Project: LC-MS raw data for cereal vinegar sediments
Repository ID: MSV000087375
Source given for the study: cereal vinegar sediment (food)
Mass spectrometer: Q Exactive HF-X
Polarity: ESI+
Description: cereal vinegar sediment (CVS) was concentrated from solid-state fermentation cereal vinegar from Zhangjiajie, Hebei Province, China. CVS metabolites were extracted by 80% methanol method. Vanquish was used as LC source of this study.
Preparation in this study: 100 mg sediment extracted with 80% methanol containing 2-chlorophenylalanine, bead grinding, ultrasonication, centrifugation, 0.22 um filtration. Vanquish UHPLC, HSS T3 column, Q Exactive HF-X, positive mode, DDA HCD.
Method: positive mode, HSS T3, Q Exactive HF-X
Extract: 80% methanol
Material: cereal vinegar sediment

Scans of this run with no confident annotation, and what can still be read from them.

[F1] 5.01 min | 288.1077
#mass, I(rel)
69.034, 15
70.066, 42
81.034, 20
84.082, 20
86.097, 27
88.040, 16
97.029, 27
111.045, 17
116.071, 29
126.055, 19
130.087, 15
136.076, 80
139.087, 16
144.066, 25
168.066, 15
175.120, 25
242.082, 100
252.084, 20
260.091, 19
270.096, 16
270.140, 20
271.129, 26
Tentative composition C12H18NO7+.
Annotated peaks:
- m/z 260.091 C11H16O7+•
- m/z 168.066 C8H10NO3+
- m/z 144.066 C6H10NO3+
- m/z 136.076 C8H10NO+
- m/z 130.087 C6H12NO2+
- m/z 126.055 C6H8NO2+
- m/z 116.071 C5H10NO2+
- m/z 111.045 C6H7O2+
- m/z 97.029 C5H5O2+
- m/z 88.040 C3H6NO2+
- m/z 86.097 C5H12N+
- m/z 84.082 C5H10N+
- m/z 81.034 C5H5O+
- m/z 70.066 C4H8N+
- m/z 69.034 C4H5O+

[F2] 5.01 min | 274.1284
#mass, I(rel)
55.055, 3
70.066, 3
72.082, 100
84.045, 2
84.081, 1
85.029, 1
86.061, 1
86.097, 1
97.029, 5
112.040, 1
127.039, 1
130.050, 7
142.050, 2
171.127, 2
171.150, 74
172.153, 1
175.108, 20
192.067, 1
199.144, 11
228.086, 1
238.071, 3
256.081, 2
Tentative composition C12H20NO6+. Some main peaks are unassigned, so the spectrum may be mixed.

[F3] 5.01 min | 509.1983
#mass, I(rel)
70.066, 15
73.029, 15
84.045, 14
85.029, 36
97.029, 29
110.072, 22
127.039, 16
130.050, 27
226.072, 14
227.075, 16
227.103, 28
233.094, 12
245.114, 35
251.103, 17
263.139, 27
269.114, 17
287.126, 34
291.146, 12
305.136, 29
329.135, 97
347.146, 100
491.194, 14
Ion C20H33N2O13+, likely [M+H]+ of C20H32N2O13; structure open.
Annotated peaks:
- m/z 347.146 C14H23N2O8+
- m/z 329.135 C14H21N2O7+
- m/z 305.136 C12H21N2O7+
- m/z 287.126 C12H19N2O6+
- m/z 269.114 C12H17N2O5+
- m/z 263.139 C14H19N2O3+
- m/z 251.103 C12H15N2O4+
- m/z 245.114 C10H17N2O5+
- m/z 233.094 C12H13N2O3+
- m/z 227.103 C10H15N2O4+
- m/z 227.075 C17H9N+•
- m/z 226.072 C10H12NO5+
- m/z 130.050 C5H8NO3+
- m/z 127.039 C6H7O3+
- m/z 97.029 C5H5O2+
- m/z 85.029 C4H5O2+
- m/z 84.045 C4H6NO+
- m/z 73.029 C3H5O2+
- m/z 70.066 C4H8N+

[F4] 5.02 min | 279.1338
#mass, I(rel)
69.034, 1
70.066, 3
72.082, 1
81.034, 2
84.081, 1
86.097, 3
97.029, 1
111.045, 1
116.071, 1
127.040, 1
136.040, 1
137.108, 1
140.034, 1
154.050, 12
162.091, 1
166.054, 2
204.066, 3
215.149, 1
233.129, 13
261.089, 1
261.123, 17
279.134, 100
Ion C14H19N2O4+, likely [M+H]+ of C14H18N2O4; structure open.
Annotated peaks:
- m/z 279.134 precursor
- m/z 233.129 C13H17N2O2+
- m/z 204.066 C11H10NO3+
- m/z 166.054 C11H6N2+•
- m/z 154.050 C7H8NO3+
- m/z 140.034 C6H6NO3+
- m/z 137.108 C8H13N2+
- m/z 136.040 C7H6NO2+
- m/z 127.040 C6H7O3+
- m/z 116.071 C5H10NO2+
- m/z 111.045 C6H7O2+
- m/z 97.029 C5H5O2+
- m/z 86.097 C5H12N+
- m/z 84.081 C5H10N+
- m/z 81.034 C5H5O+
- m/z 72.082 C4H10N+
- m/z 70.066 C4H8N+
- m/z 69.034 C4H5O+

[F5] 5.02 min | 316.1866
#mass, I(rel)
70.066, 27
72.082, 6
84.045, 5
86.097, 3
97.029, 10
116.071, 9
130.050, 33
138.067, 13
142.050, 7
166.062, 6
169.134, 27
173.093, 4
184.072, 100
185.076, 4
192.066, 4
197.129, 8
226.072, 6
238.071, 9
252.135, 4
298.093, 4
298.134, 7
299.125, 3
Fragments with one fitting formula: 169.134 C9H17N2O+, 142.050 C6H8NO3+, 138.067 C6H8N3O+, 130.050 C5H8NO3+, 116.071 C5H10NO2+, 97.029 C5H5O2+, 72.082 C4H10N+, 70.066 C4H8N+.

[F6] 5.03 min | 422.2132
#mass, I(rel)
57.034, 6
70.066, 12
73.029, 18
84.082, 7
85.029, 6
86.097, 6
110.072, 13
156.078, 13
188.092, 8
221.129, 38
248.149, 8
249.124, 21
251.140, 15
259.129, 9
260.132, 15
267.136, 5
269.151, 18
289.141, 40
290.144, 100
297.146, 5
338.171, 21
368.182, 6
Fragments with one fitting formula: 156.078 C6H10N3O2+, 110.072 C5H8N3+, 86.097 C5H12N+, 85.029 C4H5O2+, 84.082 C5H10N+, 73.029 C3H5O2+.

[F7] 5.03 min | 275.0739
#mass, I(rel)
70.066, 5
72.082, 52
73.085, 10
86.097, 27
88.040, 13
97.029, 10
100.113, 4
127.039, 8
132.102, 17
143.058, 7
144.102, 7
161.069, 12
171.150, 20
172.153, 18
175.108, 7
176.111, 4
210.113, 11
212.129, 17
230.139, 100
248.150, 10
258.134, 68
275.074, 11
Fragments with one fitting formula: 97.029 C5H5O2+, 88.040 C3H6NO2+, 72.082 C4H10N+.

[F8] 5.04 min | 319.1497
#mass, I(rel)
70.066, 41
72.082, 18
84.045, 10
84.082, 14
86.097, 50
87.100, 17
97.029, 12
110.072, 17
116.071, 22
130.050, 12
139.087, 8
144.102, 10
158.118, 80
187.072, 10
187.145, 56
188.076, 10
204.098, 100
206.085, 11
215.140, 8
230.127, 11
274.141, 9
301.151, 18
Tentative composition C13H23N2O7+.
Annotated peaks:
- m/z 215.140 C10H19N2O3+
- m/z 187.145 C9H19N2O2+
- m/z 187.072 C7H11N2O4+
- m/z 158.118 C8H16NO2+
- m/z 144.102 C7H14NO2+
- m/z 139.087 C7H11N2O+
- m/z 130.050 C5H8NO3+
- m/z 116.071 C5H10NO2+
- m/z 97.029 C5H5O2+
- m/z 86.097 C5H12N+
- m/z 84.082 C5H10N+
- m/z 84.045 C4H6NO+
- m/z 72.082 C4H10N+
- m/z 70.066 C4H8N+

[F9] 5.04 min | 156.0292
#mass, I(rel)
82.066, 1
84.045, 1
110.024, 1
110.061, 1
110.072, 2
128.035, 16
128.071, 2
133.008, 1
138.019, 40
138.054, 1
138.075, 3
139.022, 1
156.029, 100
Ion C6H6NO4+, likely [M+H]+ of C6H5NO4; structure open.
Annotated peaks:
- m/z 156.029 precursor
- m/z 138.019 C6H4NO3+
- m/z 128.035 C5H6NO3+

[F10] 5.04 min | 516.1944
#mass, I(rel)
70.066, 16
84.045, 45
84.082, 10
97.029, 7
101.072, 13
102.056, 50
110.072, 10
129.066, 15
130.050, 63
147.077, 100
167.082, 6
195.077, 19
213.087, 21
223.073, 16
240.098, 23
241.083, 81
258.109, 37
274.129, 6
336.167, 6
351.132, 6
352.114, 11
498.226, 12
Fragments with one fitting formula: 167.082 C8H11N2O2+, 147.077 C5H11N2O3+, 130.050 C5H8NO3+, 129.066 C5H9N2O2+, 110.072 C5H8N3+, 102.056 C4H8NO2+, 101.072 C4H9N2O+, 97.029 C5H5O2+, 84.082 C5H10N+, 84.045 C4H6NO+, 70.066 C4H8N+.

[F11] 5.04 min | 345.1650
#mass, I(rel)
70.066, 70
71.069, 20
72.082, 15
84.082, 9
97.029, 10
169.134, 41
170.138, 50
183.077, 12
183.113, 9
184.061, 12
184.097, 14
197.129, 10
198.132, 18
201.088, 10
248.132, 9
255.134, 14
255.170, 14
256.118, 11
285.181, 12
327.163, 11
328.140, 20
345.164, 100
Neutral losses: NH3 to 328.140, C6H10O5 to 183.113, C6H8O6 to 169.134. Fragments with one fitting formula: 169.134 C9H17N2O+, 97.029 C5H5O2+, 84.082 C5H10N+, 72.082 C4H10N+, 70.066 C4H8N+.

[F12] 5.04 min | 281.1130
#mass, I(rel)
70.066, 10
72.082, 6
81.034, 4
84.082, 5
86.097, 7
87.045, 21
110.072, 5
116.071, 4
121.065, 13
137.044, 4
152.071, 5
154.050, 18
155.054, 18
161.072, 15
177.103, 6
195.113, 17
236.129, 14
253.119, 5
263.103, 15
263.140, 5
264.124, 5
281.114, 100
Ion C13H17N2O5+, likely [M+H]+ of C13H16N2O5; structure open. A better scan would help confirm this.
Annotated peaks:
- m/z 281.114 precursor
- m/z 263.103 C13H15N2O4+
- m/z 253.119 C12H17N2O4+
- m/z 195.113 C10H15N2O2+
- m/z 177.103 C10H13N2O+
- m/z 161.072 C9H9N2O+
- m/z 154.050 C7H8NO3+
- m/z 152.071 C8H10NO2+
- m/z 137.044 C4H9O5+
- m/z 121.065 C8H9O+
- m/z 116.071 C5H10NO2+
- m/z 87.045 C4H7O2+
- m/z 86.097 C5H12N+
- m/z 84.082 C5H10N+
- m/z 81.034 C5H5O+
- m/z 72.082 C4H10N+
- m/z 70.066 C4H8N+

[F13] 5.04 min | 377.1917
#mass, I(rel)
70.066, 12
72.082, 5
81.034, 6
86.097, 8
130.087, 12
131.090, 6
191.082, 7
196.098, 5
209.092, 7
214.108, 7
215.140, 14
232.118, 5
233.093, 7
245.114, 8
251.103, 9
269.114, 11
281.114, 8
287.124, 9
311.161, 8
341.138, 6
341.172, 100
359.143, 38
Tentative composition C16H29N2O8+. A better scan would help confirm this.
Annotated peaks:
- m/z 341.172 C16H25N2O6+
- m/z 311.161 C15H23N2O5+
- m/z 287.124 C12H19N2O6+
- m/z 281.114 C13H17N2O5+
- m/z 245.114 C10H17N2O5+
- m/z 232.118 C10H18NO5+
- m/z 215.140 C10H19N2O3+
- m/z 214.108 C10H16NO4+
- m/z 196.098 C10H14NO3+
- m/z 191.082 C10H11N2O2+
- m/z 130.087 C6H12NO2+
- m/z 86.097 C5H12N+
- m/z 81.034 C5H5O+
- m/z 72.082 C4H10N+
- m/z 70.066 C4H8N+

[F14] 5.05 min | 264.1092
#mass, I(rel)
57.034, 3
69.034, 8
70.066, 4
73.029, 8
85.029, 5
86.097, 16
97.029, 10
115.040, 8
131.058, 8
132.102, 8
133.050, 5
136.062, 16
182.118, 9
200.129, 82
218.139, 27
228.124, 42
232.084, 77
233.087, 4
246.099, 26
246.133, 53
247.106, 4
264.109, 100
Neutral losses: H2O to 246.099, CH4O to 232.084. Fragments with one fitting formula: 136.062 C5H6N5+, 133.050 C5H9O4+, 132.102 C6H14NO2+, 115.040 C5H7O3+, 97.029 C5H5O2+, 86.097 C5H12N+, 85.029 C4H5O2+, 73.029 C3H5O2+, 69.034 C4H5O+.

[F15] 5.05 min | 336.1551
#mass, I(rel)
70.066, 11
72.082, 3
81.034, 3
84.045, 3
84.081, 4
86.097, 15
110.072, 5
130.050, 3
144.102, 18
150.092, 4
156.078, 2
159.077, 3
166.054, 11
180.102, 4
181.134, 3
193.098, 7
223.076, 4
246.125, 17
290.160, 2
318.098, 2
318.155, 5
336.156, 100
Tentative composition C16H22N3O5+. The call may need more than this one scan.
Annotated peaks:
- m/z 336.156 precursor
- m/z 246.125 C13H16N3O2+
- m/z 223.076 C15H11O2+
- m/z 193.098 C10H13N2O2+
- m/z 181.134 C10H17N2O+
- m/z 180.102 C10H14NO2+
- m/z 166.054 C11H6N2+•
- m/z 159.077 C6H11N2O3+
- m/z 156.078 C6H10N3O2+
- m/z 150.092 C9H12NO+
- m/z 144.102 C7H14NO2+
- m/z 130.050 C5H8NO3+
- m/z 110.072 C5H8N3+
- m/z 86.097 C5H12N+
- m/z 84.081 C5H10N+
- m/z 84.045 C4H6NO+
- m/z 81.034 C5H5O+
- m/z 72.082 C4H10N+
- m/z 70.066 C4H8N+

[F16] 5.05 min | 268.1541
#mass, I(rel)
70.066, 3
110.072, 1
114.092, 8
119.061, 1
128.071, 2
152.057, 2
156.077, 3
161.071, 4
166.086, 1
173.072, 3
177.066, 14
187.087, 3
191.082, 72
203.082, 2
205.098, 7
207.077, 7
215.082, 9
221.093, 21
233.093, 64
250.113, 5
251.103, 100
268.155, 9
Tentative composition C14H22NO4+. A better scan would help confirm this. Some main peaks are unassigned, so the spectrum may be mixed.

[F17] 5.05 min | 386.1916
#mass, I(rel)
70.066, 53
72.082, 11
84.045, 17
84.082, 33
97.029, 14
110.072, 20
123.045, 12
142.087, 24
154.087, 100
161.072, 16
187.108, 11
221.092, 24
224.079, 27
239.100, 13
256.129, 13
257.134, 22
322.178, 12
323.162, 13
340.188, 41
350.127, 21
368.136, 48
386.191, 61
Neutral losses: CH2O2 to 340.188, CH2O2 + H2O to 322.178. Fragments with one fitting formula: 154.087 C8H12NO2+, 142.087 C7H12NO2+, 123.045 C7H7O2+, 110.072 C5H8N3+, 97.029 C5H5O2+, 84.082 C5H10N+, 84.045 C4H6NO+, 70.066 C4H8N+.

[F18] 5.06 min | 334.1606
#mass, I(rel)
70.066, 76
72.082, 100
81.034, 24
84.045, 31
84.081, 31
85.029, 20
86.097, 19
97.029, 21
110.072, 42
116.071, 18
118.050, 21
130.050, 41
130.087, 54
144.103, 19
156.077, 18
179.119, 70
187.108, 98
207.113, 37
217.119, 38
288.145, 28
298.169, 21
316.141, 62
Formula candidates: C13H24N3O7+ 0.48. Fragments with one fitting formula: 156.077 C6H10N3O2+, 144.103 C7H14NO2+, 130.087 C6H12NO2+, 130.050 C5H8NO3+, 118.050 C4H8NO3+, 116.071 C5H10NO2+, 110.072 C5H8N3+, 97.029 C5H5O2+, 86.097 C5H12N+, 84.081 C5H10N+, 84.045 C4H6NO+, 81.034 C5H5O+, 72.082 C4H10N+, 70.066 C4H8N+.

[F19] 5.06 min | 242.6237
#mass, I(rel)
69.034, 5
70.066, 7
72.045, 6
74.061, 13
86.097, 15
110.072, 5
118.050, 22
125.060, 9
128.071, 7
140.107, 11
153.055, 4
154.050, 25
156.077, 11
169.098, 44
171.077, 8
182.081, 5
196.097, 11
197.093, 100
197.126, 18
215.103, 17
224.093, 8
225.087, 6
Unknown.

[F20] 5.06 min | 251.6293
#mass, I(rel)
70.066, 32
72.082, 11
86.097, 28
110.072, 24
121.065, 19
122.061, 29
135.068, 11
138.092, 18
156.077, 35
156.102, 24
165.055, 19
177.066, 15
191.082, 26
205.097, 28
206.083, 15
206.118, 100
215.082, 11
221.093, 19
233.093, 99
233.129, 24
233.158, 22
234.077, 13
Unassigned.

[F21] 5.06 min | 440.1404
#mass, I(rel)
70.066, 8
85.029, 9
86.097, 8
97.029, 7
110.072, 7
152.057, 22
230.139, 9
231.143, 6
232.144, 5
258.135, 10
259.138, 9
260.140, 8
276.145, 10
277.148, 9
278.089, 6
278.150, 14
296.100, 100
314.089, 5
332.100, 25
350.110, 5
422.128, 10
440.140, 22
Tentative composition C17H22N5O9+.
Annotated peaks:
- m/z 440.140 precursor
- m/z 314.089 C13H16NO8+
- m/z 278.150 C14H20N3O3+
- m/z 278.089 C11H12N5O4+
- m/z 260.140 C14H18N3O2+
- m/z 152.057 C5H6N5O+
- m/z 110.072 C5H8N3+
- m/z 97.029 C5H5O2+
- m/z 86.097 C5H12N+
- m/z 85.029 C4H5O2+
- m/z 70.066 C4H8N+

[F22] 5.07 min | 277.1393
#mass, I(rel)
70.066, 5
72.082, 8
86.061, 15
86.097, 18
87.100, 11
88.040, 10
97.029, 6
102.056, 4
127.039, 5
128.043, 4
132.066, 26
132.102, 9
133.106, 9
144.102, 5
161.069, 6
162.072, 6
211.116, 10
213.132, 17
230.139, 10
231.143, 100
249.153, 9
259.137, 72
Tentative composition C11H21N2O6+. Another ion of the same compound would help confirm this. Some main peaks are unassigned, so the spectrum may be mixed.
